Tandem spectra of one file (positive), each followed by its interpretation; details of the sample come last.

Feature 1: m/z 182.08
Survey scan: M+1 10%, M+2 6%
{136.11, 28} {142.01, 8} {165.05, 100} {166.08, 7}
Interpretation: Ion formula probably C9H12NO3+. A better scan would help confirm this. Retention 741 s. CE 35.

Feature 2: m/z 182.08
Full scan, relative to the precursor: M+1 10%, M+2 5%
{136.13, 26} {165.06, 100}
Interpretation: The ion is C9H12NO3+. Retention 749 s. CE 35.

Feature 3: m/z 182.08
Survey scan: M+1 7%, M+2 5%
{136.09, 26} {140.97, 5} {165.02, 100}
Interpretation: The ion is C9H12NO3+. A better scan would help confirm this. Retention 752 s. CE 35.

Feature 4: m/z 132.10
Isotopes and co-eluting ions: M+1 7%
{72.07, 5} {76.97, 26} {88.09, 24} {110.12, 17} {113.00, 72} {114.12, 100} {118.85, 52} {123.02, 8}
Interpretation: The ion is C6H14NO2+. Retention 753 s. CE 35.

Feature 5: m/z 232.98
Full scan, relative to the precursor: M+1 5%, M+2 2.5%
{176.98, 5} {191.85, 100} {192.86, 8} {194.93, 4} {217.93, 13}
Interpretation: Reads as inorganic or metal-containing ion. Estimated probability 0.65. Retention 773 s. CE 35.

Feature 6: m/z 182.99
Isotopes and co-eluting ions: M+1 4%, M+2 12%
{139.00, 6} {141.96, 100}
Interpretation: Reads as inorganic or metal-containing ion. A better scan would help confirm this. Estimated probability 0.78. Retention 803 s. CE 35.

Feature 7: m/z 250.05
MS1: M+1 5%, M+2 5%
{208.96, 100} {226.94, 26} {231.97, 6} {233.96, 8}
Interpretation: Reads as inorganic or metal-containing ion. A better scan would help confirm this. Estimated probability 0.78. Retention 804 s. CE 35.

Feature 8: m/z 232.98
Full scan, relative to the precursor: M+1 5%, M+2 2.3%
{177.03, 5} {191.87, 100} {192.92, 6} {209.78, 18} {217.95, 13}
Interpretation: Reads as inorganic or metal-containing ion. A better scan would help confirm this. Estimated probability 0.78. Retention 813 s. CE 35.

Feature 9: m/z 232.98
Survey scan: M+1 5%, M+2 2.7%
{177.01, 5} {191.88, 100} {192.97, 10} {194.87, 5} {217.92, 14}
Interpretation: Reads as inorganic or metal-containing ion. Estimated probability 0.65. Retention 866 s. CE 35.

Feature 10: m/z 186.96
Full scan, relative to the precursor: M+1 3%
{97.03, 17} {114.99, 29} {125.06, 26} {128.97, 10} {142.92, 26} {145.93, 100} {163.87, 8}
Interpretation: Reads as inorganic or metal-containing ion. A better scan would help confirm this. Estimated probability 0.78. Retention 869 s. CE 35.

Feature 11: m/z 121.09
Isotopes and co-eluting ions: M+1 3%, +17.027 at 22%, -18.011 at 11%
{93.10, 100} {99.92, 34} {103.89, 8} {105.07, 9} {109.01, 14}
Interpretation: Ion formula probably C5H13O3+. Retention 872 s. CE 35.

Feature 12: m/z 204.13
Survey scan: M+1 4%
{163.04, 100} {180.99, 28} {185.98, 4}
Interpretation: Reads as multiply charged ion. Another ion of the same compound would help confirm this. Estimated probability 0.90. Retention 882 s. CE 35.

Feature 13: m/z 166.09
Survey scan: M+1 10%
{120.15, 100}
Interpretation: Ion formula probably C9H12NO2+. A better scan would help confirm this. Retention 886 s. CE 35.

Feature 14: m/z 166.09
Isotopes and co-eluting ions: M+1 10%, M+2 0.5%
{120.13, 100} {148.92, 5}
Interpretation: Ion formula probably C9H12NO2+. A better scan would help confirm this. Retention 887 s. CE 35.

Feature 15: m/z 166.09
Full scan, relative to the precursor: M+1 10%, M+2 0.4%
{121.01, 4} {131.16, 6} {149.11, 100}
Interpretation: Ion formula probably C9H12NO2+. A better scan would help confirm this. Retention 889 s. CE 35.

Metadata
Listed for the study as a whole: Physcomitrium patens, blank sample
MS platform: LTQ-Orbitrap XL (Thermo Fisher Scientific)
Run details: tissue: gametophore; organism: Physcomitrium patens; strain: Gransden
Study: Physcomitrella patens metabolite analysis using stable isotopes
